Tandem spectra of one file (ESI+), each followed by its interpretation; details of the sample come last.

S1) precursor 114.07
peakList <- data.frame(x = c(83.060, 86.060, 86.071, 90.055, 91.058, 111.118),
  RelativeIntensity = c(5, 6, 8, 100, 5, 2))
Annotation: Unassigned. Eluted at 12.1 min.

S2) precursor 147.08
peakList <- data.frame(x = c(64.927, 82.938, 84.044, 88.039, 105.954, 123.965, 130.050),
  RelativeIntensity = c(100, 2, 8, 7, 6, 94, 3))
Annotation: Reads as inorganic or metal-containing ion. Eluted at 12.1 min.

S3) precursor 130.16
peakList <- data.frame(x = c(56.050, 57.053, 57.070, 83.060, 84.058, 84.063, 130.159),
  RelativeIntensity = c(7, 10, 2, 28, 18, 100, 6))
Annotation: Unassigned. Eluted at 12.1 min.

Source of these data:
Organism or sample type: Homo sapiens
Mass spectrometer: Q Exactive
Clinical group: resistant hypertension patients
Smoking: NonSmoker
Material: urine
Method: pHILIC, Q Exactive, positive mode MS/MS
Extract: chloroform/methanol/water (1:3:1)
Study: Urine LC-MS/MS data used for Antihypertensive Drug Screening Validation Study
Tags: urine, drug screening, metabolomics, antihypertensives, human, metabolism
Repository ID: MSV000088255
